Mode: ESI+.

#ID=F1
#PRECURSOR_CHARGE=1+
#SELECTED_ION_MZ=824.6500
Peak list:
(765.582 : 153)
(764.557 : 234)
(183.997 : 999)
Best ion formula, uncertain: C48H91NO7P+. This scan alone may not settle the call. Much of the strong signal is not assigned to this ion. Retention 1379 s.

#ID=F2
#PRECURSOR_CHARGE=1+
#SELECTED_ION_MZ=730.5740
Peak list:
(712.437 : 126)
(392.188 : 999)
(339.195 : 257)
The ion is C41H81NO7P+. This scan alone may not settle the call. Retention 1380 s.

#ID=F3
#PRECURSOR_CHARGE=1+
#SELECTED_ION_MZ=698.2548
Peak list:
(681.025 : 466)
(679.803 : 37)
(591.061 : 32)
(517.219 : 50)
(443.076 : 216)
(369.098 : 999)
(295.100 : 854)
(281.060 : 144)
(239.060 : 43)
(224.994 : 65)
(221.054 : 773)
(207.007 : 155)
Reads as siloxane background ion. This scan alone may not settle the call. Confidence 0.93. Retention 1380 s.

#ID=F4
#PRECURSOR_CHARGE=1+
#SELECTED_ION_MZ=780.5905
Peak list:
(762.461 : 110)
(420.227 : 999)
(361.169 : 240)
The ion is C45H83NO7P+. This scan alone may not settle the call. Confidence 0.96. Retention 1384 s.

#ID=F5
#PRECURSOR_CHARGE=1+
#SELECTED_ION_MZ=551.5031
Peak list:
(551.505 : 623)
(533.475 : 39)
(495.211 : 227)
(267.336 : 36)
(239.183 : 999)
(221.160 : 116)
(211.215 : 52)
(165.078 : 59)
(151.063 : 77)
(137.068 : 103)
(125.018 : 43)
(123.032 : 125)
The ion is C35H67O4+. This scan alone may not settle the call. Much of the strong signal is not assigned to this ion. Retention 1386 s.

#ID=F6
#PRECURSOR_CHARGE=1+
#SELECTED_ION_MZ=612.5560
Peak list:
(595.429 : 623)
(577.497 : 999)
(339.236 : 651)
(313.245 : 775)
Best ion formula, uncertain: C37H74NO5+. This scan alone may not settle the call. Much of the strong signal is not assigned to this ion. Retention 1388 s.

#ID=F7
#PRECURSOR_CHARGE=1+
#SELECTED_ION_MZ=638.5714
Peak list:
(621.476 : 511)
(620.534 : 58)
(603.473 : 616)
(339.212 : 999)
Best ion formula, uncertain: C39H76NO5+. This scan alone may not settle the call. Much of the strong signal is not assigned to this ion. Retention 1391 s.

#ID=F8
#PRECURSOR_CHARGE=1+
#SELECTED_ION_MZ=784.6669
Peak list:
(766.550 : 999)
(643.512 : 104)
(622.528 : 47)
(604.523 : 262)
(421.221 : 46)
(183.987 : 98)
The ion is C46H90NO8+. This scan alone may not settle the call. Much of the strong signal is not assigned to this ion. Retention 1408 s.

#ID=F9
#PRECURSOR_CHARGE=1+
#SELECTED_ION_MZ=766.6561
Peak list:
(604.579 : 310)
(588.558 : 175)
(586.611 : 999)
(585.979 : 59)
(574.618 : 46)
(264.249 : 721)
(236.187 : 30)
The ion is C46H88NO7+. This scan alone may not settle the call. Retention 1409 s.

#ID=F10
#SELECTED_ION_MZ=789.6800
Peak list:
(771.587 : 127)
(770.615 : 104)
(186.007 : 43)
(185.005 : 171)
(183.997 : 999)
Best ion formula, uncertain: C45H94N2O6P+. This scan alone may not settle the call. Much of the strong signal is not assigned to this ion. Retention 1413 s.

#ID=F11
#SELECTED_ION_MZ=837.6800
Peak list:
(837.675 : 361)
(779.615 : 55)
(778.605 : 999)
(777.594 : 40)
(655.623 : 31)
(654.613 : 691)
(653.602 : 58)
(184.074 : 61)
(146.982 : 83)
Probably SM 42:1;O2, C47H95N2O6P, as [M+Na]+. Confidence 0.79. Retention 1421 s.
Assigned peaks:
- 146.982 C2H5NaO4P+
- 778.605 C44H86NNaO6P+ (C3H9N lost)
- 837.675 C47H95N2NaO6P+ precursor

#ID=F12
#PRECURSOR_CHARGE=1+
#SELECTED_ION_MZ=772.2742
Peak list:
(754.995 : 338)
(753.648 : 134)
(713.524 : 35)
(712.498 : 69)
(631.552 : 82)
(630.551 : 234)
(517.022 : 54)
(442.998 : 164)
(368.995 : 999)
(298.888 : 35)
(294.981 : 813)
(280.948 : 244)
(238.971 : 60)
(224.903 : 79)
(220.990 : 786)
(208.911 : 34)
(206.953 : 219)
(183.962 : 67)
Reads as siloxane background ion. This scan alone may not settle the call. Confidence 0.93. Retention 1425 s.

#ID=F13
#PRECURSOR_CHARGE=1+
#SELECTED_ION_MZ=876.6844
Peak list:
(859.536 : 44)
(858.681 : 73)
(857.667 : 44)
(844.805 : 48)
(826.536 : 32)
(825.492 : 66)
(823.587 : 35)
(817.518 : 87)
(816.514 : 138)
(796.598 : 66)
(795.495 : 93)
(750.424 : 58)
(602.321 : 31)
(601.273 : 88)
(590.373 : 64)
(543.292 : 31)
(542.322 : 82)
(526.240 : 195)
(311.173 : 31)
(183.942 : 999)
Best ion formula, uncertain: C52H95NO7P+. This scan alone may not settle the call. Much of the strong signal is not assigned to this ion. Retention 1430 s.

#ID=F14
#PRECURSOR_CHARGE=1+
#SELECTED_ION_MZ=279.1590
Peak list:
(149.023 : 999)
Ion C16H23O4+, likely [M+H]+ of C16H22O4; structure open. Likely class: Benzene and substituted derivatives. Confidence 0.80. Retention 1430 s.
Structure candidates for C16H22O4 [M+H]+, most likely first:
- Dibutyl phthalate, CCCCOC(=O)c1ccccc1C(=O)OCCCC, p=27%
- Diisobutyl phthalate, CC(C)COC(=O)c1ccccc1C(=O)OCC(C)C, p=7%
- Octyl hydrogen phthalate, CCCCCCCCOC(=O)c1ccccc1C(=O)O, p=6%
- not listed, p=60%
Assigned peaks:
- 149.023 C8H5O3+ (C8H18O lost)

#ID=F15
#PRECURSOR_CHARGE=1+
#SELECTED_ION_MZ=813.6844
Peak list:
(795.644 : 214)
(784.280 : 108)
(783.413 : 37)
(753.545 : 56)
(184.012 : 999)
Best ion formula, uncertain: C47H94N2O6P+. This scan alone may not settle the call. Retention 1432 s.

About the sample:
MS platform: LTQ Velos ETD
Method: LC-MS/MS lipidomics, positive mode
Run type: pooled QC
Title: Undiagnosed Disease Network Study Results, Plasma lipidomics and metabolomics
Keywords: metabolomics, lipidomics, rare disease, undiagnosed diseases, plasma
